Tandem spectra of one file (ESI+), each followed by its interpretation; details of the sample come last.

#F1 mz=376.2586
125.0709 [4] "C6H9N2O+"
126.0540 [4] "C6H8NO2+"
208.1438 [5] "C11H18N3O+ loss of C10H16O2"
209.1284 [17] "C11H17N2O2+ loss of C10H17NO"
218.1292 [7] "C14H18O2+•"
275.1754 [9] "C16H23N2O2+ loss of C5H11NO"
292.2018 [13] "C16H26N3O2+ loss of C5H8O"
293.1873 [7] "C19H23N3+•"
302.1854 [12] "C17H24N3O2+ loss of C4H10O"
376.2589 [100] "precursor"
Assignment: [M+H]+ of C21H33N3O3, probably CC(C)(C)C(=O)Nc1cc(NC(=O)C(C)(C)C)cc(NC(=O)C(C)(C)C)c1. Class: Benzene and substituted derivatives. RT = 567 s.
Ranked candidates for C21H33N3O3 [M+H]+: CC(C)(C)C(=O)Nc1cc(NC(=O)C(C)(C)C)cc(NC(=O)C(C)(C)C)c1, p=0.70; none of these, p=0.30

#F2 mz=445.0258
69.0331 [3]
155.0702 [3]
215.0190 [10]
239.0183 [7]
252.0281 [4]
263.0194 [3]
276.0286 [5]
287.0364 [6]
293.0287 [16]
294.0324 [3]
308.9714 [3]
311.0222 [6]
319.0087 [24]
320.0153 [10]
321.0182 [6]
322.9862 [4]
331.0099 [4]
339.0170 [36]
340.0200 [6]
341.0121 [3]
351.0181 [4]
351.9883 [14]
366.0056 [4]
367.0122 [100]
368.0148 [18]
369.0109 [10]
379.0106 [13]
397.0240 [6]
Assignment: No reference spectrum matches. Ranked ion formulas (unconfirmed): C18H13N4O6S2+ (score 0.33, explains 100%). RT = 589 s

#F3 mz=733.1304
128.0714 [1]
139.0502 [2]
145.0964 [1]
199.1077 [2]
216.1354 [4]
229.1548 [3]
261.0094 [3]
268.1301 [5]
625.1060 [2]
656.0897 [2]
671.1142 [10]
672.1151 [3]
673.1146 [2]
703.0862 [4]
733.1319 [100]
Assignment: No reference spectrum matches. No formula scored well. By mass alone: 145.0964 C6H13N2O2+, 139.0502 C6H7N2O2+. RT = 561 s

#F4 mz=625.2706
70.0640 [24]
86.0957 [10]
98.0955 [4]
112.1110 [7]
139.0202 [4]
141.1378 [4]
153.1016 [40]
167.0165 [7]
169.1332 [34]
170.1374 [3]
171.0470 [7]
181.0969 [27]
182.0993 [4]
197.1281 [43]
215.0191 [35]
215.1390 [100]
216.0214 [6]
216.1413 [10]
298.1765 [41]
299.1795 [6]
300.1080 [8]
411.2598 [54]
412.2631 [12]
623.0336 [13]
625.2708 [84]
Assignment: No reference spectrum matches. No formula scored well. By mass alone: 169.1332 C9H17N2O+, 153.1016 C8H13N2O+, 112.1110 C7H14N+, 86.0957 C5H12N+. RT = 554 s

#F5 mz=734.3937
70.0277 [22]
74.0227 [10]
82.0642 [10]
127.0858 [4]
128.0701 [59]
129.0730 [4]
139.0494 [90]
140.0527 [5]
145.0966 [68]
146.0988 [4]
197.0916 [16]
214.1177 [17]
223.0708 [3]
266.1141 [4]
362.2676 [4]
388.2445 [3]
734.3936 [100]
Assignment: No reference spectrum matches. No formula scored well. By mass alone: 145.0966 C6H13N2O2+, 139.0494 C6H7N2O2+, 128.0701 C6H10NO2+, 82.0642 C5H8N+, 74.0227 C2H4NO2+. RT = 586 s

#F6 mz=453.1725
195.0623 [19] "C8H12NaO4+"
244.1285 [3]
281.0987 [26] "C12H18NaO6+ loss of C8H12O4"
282.1011 [3]
330.0633 [4]
367.1347 [6] "C16H24NaO8+ loss of C4H6O2"
453.1720 [100] "precursor"
Assignment: [M+Na]+ of C20H30O10; best candidate, uncertain: CC1CC(=O)OC(C)CC(=O)OC(C)CC(=O)OC(C)CC(=O)OC(C)CC(=O)O1. Class: Carboxylic acids and derivatives. RT = 588 s.
Ranked candidates for C20H30O10 [M+Na]+: CC1CC(=O)OC(C)CC(=O)OC(C)CC(=O)OC(C)CC(=O)OC(C)CC(=O)O1, p=0.51; CCC1OC(=O)C(CC)OC(=O)C(CC)OC(=O)C(CC)OC(=O)C(CC)OC1=O, p=0.04; none of these, p=0.45

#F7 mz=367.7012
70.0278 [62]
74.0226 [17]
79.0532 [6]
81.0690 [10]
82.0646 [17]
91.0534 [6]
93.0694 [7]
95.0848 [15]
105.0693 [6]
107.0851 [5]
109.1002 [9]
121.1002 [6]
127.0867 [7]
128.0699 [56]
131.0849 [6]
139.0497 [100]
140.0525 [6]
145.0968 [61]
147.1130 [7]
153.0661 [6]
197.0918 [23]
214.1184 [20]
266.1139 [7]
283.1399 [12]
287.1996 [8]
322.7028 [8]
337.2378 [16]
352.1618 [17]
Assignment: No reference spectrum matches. No formula scored well. By mass alone: 145.0968 C6H13N2O2+, 139.0497 C6H7N2O2+, 131.0849 C10H11+, 128.0699 C6H10NO2+, 127.0867 C6H11N2O+, 121.1002 C9H13+, 109.1002 C8H13+, 107.0851 C8H11+, 105.0693 C8H9+, 95.0848 C7H11+, 93.0694 C7H9+, 91.0534 C7H7+, 82.0646 C5H8N+, 81.0690 C6H9+, 70.0278 C3H4NO+. RT = 570 s

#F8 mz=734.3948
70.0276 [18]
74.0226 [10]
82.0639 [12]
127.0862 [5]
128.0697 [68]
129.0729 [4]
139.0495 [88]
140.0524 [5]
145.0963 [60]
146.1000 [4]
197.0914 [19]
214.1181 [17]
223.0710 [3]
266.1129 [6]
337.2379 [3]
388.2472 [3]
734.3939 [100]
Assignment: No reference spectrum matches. No formula scored well. By mass alone: 145.0963 C6H13N2O2+, 139.0495 C6H7N2O2+, 127.0862 C6H11N2O+. RT = 584 s

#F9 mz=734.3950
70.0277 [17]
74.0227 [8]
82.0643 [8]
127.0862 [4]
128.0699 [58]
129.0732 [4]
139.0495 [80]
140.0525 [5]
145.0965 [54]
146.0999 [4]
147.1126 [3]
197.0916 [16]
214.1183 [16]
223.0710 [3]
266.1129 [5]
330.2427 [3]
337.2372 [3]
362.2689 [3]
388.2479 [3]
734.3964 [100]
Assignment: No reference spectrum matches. No formula scored well. By mass alone: 145.0965 C6H13N2O2+, 139.0495 C6H7N2O2+, 128.0699 C6H10NO2+, 82.0643 C5H8N+, 74.0227 C2H4NO2+. RT = 570 s

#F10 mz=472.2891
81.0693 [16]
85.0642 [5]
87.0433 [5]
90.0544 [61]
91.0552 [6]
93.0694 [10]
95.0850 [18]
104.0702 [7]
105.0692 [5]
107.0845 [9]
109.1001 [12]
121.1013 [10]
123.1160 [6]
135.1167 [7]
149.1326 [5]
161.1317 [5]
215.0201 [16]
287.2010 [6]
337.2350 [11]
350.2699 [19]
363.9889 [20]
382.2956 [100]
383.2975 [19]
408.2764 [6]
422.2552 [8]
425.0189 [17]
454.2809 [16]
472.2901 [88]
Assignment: C24H42NO8+; most likely C24H41NO8 as [M+H]+. No structure assigned. RT = 559 s

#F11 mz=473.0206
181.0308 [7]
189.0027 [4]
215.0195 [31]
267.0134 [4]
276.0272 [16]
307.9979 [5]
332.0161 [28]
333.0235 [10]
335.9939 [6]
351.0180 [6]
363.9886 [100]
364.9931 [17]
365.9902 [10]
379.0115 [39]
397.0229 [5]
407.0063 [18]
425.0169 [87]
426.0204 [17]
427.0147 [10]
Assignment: Probably not a sample metabolite as such: iron adduct ion, FeC14H20NO12Na+. RT = 577 s

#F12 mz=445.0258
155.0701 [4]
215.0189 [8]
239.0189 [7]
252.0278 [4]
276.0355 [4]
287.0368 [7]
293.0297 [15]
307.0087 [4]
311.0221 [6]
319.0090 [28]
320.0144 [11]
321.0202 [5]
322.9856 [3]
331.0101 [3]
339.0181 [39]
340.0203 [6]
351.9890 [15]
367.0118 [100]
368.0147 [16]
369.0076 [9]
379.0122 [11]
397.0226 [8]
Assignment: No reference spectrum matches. Ranked ion formulas (unconfirmed): C18H13N4O6S2+ (score 0.33, explains 100%). RT = 590 s

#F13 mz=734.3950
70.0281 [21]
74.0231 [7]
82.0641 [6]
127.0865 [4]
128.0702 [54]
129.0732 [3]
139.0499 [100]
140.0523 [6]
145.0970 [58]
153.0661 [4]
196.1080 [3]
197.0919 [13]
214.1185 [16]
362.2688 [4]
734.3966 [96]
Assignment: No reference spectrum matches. No formula scored well. By mass alone: 145.0970 C6H13N2O2+, 139.0499 C6H7N2O2+, 128.0702 C6H10NO2+, 74.0231 C2H4NO2+, 70.0281 C3H4NO+. RT = 552 s

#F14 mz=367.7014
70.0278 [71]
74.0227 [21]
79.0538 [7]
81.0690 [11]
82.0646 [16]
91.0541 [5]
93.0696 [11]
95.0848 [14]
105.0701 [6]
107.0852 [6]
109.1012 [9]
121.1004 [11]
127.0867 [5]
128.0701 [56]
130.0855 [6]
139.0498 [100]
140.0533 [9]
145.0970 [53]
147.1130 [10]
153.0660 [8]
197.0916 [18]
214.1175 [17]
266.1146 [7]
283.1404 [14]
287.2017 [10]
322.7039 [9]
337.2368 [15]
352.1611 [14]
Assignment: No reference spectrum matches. No formula scored well. By mass alone: 145.0970 C6H13N2O2+, 139.0498 C6H7N2O2+, 130.0855 C6H12NO2+, 128.0701 C6H10NO2+, 127.0867 C6H11N2O+, 121.1004 C9H13+, 109.1012 C8H13+, 107.0852 C8H11+, 95.0848 C7H11+, 93.0696 C7H9+, 91.0541 C7H7+, 82.0646 C5H8N+, 81.0690 C6H9+, 79.0538 C6H7+, 74.0227 C2H4NO2+, 70.0278 C3H4NO+. RT = 569 s

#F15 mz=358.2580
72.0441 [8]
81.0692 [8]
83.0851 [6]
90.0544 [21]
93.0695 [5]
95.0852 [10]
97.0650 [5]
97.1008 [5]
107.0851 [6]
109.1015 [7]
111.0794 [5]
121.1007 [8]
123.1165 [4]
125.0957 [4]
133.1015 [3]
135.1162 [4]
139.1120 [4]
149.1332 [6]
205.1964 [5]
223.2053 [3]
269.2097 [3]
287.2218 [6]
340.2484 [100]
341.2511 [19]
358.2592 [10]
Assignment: C19H36NO5+; most likely C19H35NO5 as [M+H]+. No structure assigned. RT = 581 s

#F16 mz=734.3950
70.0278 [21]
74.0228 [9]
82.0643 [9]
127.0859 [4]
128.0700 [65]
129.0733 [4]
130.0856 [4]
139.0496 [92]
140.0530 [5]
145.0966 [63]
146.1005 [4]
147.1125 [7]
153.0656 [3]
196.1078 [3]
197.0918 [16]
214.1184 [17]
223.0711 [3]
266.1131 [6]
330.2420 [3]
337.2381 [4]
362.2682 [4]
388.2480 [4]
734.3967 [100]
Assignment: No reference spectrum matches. No formula scored well. By mass alone: 147.1125 C6H15N2O2+, 145.0966 C6H13N2O2+, 139.0496 C6H7N2O2+, 128.0700 C6H10NO2+, 82.0643 C5H8N+, 74.0228 C2H4NO2+. RT = 569 s

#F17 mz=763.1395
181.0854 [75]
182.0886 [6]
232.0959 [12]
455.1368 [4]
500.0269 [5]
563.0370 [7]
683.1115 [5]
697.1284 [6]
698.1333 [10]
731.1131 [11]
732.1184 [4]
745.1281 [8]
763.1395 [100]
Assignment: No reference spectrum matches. No formula scored well. Mass differences fit H2O to 745.1281, CH4O to 731.1131. RT = 557 s

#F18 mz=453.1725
70.0637 [2]
195.0628 [15] "C8H12NaO4+"
244.1301 [3]
281.0995 [23] "C12H18NaO6+ loss of C8H12O4"
282.1029 [3]
330.0659 [2]
367.1372 [8] "C18H23O8+ loss of C2H7NaO2"
453.1724 [100] "precursor"
Assignment: [M+Na]+ of C20H30O10; best candidate, uncertain: CC1CC(=O)OC(C)CC(=O)OC(C)CC(=O)OC(C)CC(=O)OC(C)CC(=O)O1. RT = 590 s.
Ranked candidates for C20H30O10 [M+Na]+: CC1CC(=O)OC(C)CC(=O)OC(C)CC(=O)OC(C)CC(=O)OC(C)CC(=O)O1, p=0.51; CCC1OC(=O)C(CC)OC(=O)C(CC)OC(=O)C(CC)OC(=O)C(CC)OC1=O, p=0.04; none of these, p=0.45

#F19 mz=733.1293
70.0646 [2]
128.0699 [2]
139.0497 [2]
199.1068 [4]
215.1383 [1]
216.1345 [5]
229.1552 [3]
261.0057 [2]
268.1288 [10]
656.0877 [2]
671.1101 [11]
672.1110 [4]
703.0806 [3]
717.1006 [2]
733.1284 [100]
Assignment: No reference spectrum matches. No formula scored well. By mass alone: 139.0497 C6H7N2O2+, 128.0699 C6H10NO2+, 70.0646 C4H8N+. RT = 564 s

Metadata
Organism: Burkholderia cenocepacia
Instrument: impact II
Sample: strain: J2315; extract: C18 SPE; method: positive mode, impact II; medium: M9 minimal medium; genotype: wild type
Study: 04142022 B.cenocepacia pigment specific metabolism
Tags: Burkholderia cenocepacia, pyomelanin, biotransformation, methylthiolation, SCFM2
